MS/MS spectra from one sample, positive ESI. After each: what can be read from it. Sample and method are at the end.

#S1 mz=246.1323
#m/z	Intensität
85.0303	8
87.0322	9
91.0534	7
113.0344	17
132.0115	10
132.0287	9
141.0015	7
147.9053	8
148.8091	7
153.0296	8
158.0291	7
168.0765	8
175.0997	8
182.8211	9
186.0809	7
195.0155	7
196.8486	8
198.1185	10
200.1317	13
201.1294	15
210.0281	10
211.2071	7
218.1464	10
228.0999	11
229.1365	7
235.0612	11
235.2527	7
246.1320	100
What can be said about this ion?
Best ion formula, uncertain: C11H20NO5+. This scan alone may not settle the call. tR 0.7 min.

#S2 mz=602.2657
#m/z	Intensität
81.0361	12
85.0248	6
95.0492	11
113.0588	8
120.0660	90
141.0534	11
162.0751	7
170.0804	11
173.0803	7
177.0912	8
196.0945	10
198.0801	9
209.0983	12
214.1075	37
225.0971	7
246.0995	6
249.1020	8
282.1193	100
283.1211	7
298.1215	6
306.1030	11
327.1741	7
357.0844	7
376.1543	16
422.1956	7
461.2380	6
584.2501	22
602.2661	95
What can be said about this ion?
Small ions: 120.0660 C4H10NO3+, 95.0492 C6H7O+. tR 1.6 min.

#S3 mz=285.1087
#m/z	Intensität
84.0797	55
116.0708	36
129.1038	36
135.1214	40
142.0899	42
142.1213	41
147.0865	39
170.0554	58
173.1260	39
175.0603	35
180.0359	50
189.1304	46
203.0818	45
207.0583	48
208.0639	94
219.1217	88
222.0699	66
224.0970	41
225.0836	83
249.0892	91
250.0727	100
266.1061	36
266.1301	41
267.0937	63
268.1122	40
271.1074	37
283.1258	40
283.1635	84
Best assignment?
Best ion formula, uncertain: C12H17N2O6+. This scan alone may not settle the call. tR 1.8 min.

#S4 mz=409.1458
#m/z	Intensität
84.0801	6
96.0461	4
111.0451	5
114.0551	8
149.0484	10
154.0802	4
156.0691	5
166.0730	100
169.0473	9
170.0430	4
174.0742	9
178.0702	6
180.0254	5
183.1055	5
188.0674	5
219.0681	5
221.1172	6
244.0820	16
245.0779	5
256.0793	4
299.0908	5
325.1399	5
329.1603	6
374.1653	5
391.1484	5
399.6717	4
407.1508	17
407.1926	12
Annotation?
Small ions: 114.0551 C5H8NO2+, 84.0801 C5H10N+. tR 1.8 min.

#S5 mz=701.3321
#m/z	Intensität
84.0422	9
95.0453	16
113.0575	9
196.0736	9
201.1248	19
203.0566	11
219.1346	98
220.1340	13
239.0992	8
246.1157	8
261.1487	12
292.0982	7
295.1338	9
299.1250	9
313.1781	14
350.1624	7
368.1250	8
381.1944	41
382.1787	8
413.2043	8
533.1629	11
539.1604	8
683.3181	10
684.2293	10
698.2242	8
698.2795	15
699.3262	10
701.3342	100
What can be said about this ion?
Losses from the precursor: H2O to 683.3181. tR 1.8 min.

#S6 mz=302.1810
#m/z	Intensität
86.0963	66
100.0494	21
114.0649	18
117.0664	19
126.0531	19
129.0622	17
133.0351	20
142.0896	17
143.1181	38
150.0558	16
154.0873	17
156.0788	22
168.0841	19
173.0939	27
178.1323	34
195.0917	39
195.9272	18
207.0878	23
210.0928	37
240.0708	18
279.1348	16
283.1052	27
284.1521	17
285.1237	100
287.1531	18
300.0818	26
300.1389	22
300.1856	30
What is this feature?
Small ions: 143.1181 C7H15N2O+, 100.0494 C3H6N3O+, 86.0963 C5H12N+. Possible markers: 86.0963 (leucine or isoleucine immonium). tR 2.1 min.

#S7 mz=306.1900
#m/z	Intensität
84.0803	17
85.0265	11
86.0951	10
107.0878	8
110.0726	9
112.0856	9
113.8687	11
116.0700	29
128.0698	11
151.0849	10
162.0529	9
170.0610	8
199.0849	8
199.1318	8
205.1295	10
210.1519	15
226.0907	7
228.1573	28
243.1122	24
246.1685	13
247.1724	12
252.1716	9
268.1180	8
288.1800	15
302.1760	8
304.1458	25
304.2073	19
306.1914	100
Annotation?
Losses from the precursor: H2O to 288.1800, C2H4O2 to 246.1685. Small ions: 116.0700 C5H10NO2+, 84.0803 C5H10N+. Possible markers: 84.0803 (lysine or pipecolate immonium). tR 2.2 min.

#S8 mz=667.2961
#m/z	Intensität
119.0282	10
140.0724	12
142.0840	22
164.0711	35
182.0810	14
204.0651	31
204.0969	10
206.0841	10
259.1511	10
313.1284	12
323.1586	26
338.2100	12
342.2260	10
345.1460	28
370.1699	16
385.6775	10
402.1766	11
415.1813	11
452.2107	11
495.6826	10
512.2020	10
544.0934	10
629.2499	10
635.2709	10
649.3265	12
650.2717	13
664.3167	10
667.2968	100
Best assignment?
Losses from the precursor: CH4O to 635.2709. tR 2.7 min.

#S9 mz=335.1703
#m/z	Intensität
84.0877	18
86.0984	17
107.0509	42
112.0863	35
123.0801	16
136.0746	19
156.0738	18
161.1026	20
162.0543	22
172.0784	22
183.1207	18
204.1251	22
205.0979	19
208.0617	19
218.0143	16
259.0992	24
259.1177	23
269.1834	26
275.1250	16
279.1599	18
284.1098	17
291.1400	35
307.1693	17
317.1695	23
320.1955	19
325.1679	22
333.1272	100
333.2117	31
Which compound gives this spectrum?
Small ions: 112.0863 C5H10N3+. tR 2.8 min.

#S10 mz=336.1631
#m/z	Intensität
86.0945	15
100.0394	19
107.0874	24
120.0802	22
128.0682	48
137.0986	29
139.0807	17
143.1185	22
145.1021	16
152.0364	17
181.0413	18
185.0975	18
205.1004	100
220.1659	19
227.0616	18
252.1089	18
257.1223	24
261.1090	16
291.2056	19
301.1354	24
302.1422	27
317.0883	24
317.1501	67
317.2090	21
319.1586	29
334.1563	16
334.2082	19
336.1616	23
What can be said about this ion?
Small ions: 143.1185 C7H15N2O+, 120.0802 C8H10N+, 100.0394 C4H6NO2+. Possible markers: 120.0802 (phenylalanine immonium). tR 2.8 min.

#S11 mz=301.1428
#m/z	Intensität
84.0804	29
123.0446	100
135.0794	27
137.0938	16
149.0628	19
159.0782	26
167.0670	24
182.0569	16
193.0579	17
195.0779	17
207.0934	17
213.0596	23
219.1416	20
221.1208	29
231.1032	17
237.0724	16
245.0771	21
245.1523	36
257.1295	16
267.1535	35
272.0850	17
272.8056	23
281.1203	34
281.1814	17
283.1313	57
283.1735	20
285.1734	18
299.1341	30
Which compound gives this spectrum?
Losses from the precursor: H2O to 283.1313, H2S to 267.1535. Small ions: 123.0446 C7H7O2+, 84.0804 C5H10N+. Possible markers: 84.0804 (lysine or pipecolate immonium). tR 3.0 min.

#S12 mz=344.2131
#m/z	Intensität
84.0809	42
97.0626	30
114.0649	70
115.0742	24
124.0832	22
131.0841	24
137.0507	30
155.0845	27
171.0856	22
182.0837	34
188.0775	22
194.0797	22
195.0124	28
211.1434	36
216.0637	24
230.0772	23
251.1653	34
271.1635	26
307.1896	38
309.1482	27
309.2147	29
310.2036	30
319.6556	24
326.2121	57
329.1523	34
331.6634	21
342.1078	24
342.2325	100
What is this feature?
Small ions: 155.0845 C12H11+, 84.0809 C5H10N+. Possible markers: 84.0809 (lysine or pipecolate immonium). tR 3.1 min.

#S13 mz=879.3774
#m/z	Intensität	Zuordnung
145.0266	13
177.0549	100	C10H9O3+
177.1844	4
178.0603	22
201.0593	6	C5H13O8+
229.0765	4
256.0644	5
275.1574	5
291.0667	7
323.0915	33
324.0907	12
400.4083	4
411.1852	8
422.1759	6
439.1847	45	C24H27N2O6+
440.1881	16
506.2210	5
587.2415	6	C38H35O6+
613.2237	11
615.2368	35	C39H35O7+
616.2294	12
617.2466	6
687.3298	5
774.4281	4
877.3829	7
879.3835	71	C48H55N4O12+ precursor
Identity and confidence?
Best ion formula, uncertain: C48H55N4O12+. tR 4.4 min.

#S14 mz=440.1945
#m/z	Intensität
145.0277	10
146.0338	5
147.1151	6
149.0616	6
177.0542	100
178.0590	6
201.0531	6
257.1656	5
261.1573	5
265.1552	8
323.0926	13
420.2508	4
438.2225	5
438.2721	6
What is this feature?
Ranked ion formulas (unconfirmed): C16H37NNaO7P2+ (70% of fragment height). Top candidate: [M+Na]+ of C16H37NO7P2. Under C16H37NNaO7P2+: assigned ions: 265.1552 C12H26O4P+, 261.1573 C11H27NaO3P+, 177.0542 C10H9O3+, 145.0277 C9H5O2+. tR 4.4 min.

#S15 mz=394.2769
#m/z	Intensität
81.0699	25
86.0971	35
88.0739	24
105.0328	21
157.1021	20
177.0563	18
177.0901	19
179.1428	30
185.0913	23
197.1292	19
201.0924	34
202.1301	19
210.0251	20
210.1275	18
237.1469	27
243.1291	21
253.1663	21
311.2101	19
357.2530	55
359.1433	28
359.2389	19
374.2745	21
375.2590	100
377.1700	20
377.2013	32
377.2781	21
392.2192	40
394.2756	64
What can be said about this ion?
Losses from the precursor: H2O + NH3 to 359.2389. Small ions: 86.0971 C5H12N+, 81.0699 C6H9+. Possible markers: 86.0971 (leucine or isoleucine immonium). tR 4.5 min.

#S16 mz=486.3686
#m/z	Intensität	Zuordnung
111.0801	8	C7H11O+
119.0869	4
121.0979	3	C4H13N2O2+
131.0851	3	C10H11+
133.1016	3	C10H13+
145.1029	5
147.1195	3
161.1311	4
171.1170	3	C13H15+
173.1344	6
185.1310	4
189.1635	3	C14H21+
191.1426	4	C13H19O+
201.1652	9
202.1631	3
209.1512	3
215.1808	3
265.1527	3	C14H21N2O3+
439.3173	3
441.2957	3
450.3476	16	C29H44N3O+ (2 H2O lost)
451.3528	4
467.3166	13
468.3226	6
468.3584	28	C29H46N3O2+ (H2O lost)
469.3573	4
484.3713	3
486.3689	100	C29H48N3O3+ precursor
What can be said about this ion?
Best ion formula, uncertain: C29H48N3O3+. tR 5.0 min.

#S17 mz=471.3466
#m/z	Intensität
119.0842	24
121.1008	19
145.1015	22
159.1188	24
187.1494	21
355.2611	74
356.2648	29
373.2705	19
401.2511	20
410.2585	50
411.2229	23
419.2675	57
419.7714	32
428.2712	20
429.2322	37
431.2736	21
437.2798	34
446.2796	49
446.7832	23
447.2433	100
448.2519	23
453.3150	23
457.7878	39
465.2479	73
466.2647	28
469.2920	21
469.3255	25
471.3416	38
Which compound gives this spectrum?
Best ion formula, uncertain: C30H47O4+. Some main peaks are unassigned, so the spectrum may be mixed. tR 5.0 min.

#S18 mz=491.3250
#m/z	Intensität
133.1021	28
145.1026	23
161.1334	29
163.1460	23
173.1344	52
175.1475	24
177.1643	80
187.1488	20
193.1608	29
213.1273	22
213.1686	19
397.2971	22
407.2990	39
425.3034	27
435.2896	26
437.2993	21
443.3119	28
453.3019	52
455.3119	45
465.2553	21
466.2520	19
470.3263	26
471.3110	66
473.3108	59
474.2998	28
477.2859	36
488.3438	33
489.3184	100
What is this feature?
Losses from the precursor: NH3 to 474.2998. tR 5.2 min.

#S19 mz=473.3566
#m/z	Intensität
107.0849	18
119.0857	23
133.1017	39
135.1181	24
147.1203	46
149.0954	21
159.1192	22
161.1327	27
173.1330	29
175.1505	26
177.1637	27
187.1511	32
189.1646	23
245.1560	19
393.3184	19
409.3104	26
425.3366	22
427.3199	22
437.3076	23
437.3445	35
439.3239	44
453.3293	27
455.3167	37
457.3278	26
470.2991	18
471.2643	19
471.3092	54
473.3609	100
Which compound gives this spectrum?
Small ions: 173.1330 C13H17+, 161.1327 C12H17+, 133.1017 C10H13+, 119.0857 C9H11+, 107.0849 C8H11+. tR 5.6 min.

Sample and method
Organism: Mus musculus
MS platform: maXis
Time: 4 months
Strain: FVB
Method: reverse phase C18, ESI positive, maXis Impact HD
Extract: ethanol-water (9:1)
Material: feces
Health: no IgA
Antibiotics: none
Treatment: normal chow diet
Data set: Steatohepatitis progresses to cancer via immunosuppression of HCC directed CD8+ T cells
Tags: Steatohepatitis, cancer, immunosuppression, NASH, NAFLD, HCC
